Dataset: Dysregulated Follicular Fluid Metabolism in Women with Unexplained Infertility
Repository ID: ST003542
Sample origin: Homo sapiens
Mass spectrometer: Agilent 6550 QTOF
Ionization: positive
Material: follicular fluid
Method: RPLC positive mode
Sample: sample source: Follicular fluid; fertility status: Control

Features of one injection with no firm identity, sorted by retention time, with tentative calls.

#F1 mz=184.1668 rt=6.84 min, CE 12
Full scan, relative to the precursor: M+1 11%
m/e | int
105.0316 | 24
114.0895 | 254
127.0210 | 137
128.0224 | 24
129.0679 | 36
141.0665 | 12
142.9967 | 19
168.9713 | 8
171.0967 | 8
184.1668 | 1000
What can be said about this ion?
No formula scored well. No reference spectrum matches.

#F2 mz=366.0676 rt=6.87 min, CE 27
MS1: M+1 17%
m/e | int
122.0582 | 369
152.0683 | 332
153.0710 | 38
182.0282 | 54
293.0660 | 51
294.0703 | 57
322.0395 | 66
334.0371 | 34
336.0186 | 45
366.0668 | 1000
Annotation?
Composition C16H14F2N3O3S+; not identified further.

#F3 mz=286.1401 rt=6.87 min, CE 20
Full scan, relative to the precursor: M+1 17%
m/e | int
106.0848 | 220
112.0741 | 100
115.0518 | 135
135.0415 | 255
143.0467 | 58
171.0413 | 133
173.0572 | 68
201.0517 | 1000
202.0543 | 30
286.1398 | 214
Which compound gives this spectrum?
Composition C17H20NO3+; not identified further. A better scan would help confirm this. Much of the strong signal is not assigned to this ion.

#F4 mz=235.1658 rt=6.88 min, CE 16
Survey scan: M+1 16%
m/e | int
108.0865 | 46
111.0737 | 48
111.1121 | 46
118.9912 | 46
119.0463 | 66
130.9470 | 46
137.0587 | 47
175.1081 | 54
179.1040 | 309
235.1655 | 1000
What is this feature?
Neutral losses: C4H8 to 179.1040. No formula scored well. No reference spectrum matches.

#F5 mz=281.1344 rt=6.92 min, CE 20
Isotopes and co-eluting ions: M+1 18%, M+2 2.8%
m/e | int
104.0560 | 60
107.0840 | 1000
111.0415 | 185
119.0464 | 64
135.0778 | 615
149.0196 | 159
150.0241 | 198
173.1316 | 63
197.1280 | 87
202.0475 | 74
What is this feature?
Ion formula probably C15H21O5+. This spectrum alone may not be enough to confirm it.

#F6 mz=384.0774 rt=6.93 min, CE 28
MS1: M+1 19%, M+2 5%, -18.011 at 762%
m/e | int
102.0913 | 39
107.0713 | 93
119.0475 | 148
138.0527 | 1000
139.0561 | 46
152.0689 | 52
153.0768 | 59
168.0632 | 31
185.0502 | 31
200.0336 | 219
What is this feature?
[M+H]+ of C16H15F2N3O4S; best candidate, uncertain: Pantoprazole, COc1ccnc(CS(=O)c2nc3cc(OC(F)F)ccc3[nH]2)c1OC. Much of the strong signal is not assigned to this ion.

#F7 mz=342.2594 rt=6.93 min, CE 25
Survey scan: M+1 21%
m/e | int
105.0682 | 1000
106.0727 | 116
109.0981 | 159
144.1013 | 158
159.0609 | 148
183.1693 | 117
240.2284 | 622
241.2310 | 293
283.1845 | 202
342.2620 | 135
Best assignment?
Ion formula probably C19H36NO4+. A better scan would help confirm this.

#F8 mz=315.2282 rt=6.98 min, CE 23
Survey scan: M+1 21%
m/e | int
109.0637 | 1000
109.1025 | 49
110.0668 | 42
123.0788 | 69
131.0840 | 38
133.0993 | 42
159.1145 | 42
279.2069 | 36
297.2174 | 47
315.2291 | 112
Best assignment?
[M+H]+ of C21H30O2; best candidate, uncertain: progesterone, CC(=O)C1CCC2C3CCC4=CC(=O)CCC4(C)C3CCC12C. Likely class: Steroids and steroid derivatives.
Fragment ions: 315.2291 = C21H31O2+ precursor; 297.2174 = C21H29O+ (loss of H2O); 133.0993 = C10H13+; 123.0788 = C8H11O+; 109.0637 = C7H9O+
Possible structures for C21H30O2 [M+H]+ (probability): progesterone, CC(=O)C1CCC2C3CCC4=CC(=O)CCC4(C)C3CCC12C 0.59; C=C1CCC(O)CC1=CC=C1CCCC2(C)C(C(C)=O)CCC12 0.08; CC(=O)C1CCC2C1CCC1(C)C2CCC2=CC(=O)CCC21C 0.07; CC(C)C12CCC3C(CCC4=CC(=O)CCC43C)C1CCC2=O 0.04; not listed 0.22

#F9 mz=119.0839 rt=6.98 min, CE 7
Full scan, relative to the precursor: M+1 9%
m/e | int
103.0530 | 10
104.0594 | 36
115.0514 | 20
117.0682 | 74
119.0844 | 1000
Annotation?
Composition C9H11+; not identified further. A better scan would help confirm this.

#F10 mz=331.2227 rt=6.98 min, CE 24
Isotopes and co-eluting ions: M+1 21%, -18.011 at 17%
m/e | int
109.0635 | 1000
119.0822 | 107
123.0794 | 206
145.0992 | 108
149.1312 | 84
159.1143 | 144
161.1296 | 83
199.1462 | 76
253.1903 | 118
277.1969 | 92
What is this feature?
Likely hydroxyprogesterone, CC(=O)C1(O)CCC2C3CCC4=CC(=O)CCC4(C)C3CCC21C or a close isomer (C21H30O3, [M+H]+). Likely class: Steroids and steroid derivatives. A better scan would help confirm this.
Fragment ions: 199.1462 = C15H19+; 149.1312 = C11H17+; 145.0992 = C11H13+; 123.0794 = C8H11O+; 109.0635 = C7H9O+
Possible structures for C21H30O3 [M+H]+ (probability): hydroxyprogesterone, CC(=O)C1(O)CCC2C3CCC4=CC(=O)CCC4(C)C3CCC21C 0.41; 21-hydroxyprogesterone64-85-7, CC12CCC(=O)C=C1CCC1C2CCC2(C)C(C(=O)CO)CCC12 0.13; CCC12CCC3C4CCC(=O)C=C4CCC3C1CCC2C(=O)CO 0.08; CC12CCC(=O)C=C1CCC1C2CCC2(C)C1CCC21OC1(C)O 0.08; 16alpha-hydroxyprogesterone, CC(=O)C1C(O)CC2C3CCC4=CC(=O)CCC4(C)C3CCC21C 0.06; not listed 0.24

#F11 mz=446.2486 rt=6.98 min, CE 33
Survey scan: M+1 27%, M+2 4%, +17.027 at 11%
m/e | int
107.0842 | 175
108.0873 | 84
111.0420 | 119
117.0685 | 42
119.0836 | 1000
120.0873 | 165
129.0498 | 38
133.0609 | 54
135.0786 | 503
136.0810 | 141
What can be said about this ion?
Ion C25H36NO6+, likely [M+NH4]+ of C25H32O6; structure open. A better scan would help confirm this.
Fragment ions: 135.0786 = C9H11O+; 119.0836 = C9H11+; 117.0685 = C9H9+; 107.0842 = C8H11+
Possible structures for C25H32O6 [M+NH4]+ (probability): Cc1ccc(C2OC(C(O)CO)C3OC(c4ccc(C)c(C)c4)OC(C)C3O2)cc1C 0.12; Cc1ccc(C2OC3COC(c4ccc(C(C)C)cc4)OC3C(C(O)CO)O2)cc1C 0.08; Cc1ccc(C2OCC3OC(c4ccc(C(C)C)cc4)OC(C(O)CO)C3O2)cc1C 0.05; not listed 0.75

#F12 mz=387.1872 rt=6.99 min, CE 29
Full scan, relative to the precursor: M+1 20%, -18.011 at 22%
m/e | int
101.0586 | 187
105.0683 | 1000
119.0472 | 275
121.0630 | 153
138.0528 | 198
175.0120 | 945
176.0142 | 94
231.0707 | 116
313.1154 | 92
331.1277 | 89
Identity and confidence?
Low-mass fragments fit 105.0683 C8H9+. No formula scored well. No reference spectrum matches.

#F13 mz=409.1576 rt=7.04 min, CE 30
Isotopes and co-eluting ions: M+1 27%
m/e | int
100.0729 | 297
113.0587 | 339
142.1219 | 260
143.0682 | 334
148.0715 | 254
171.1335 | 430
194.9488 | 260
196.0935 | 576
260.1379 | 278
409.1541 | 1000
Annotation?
Low-mass fragments fit 142.1219 C8H16NO+. No formula scored well. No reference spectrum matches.

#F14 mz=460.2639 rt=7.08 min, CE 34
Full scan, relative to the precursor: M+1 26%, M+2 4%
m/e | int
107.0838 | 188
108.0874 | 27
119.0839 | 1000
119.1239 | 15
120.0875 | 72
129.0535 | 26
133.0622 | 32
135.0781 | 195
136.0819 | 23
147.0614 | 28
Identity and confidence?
Composition C26H38NO6+; not identified further. A better scan would help confirm this.
Fragment ions: 119.0839 = C9H11+; 107.0838 = C8H11+

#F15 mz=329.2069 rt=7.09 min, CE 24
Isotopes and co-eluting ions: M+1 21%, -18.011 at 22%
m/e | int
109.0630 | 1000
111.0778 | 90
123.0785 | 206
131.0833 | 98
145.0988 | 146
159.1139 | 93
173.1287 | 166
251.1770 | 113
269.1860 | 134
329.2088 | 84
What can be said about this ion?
Neutral losses: C2H4O2 to 269.1860. Formula candidates: C19H30NaO3+, score 0.14. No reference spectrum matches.
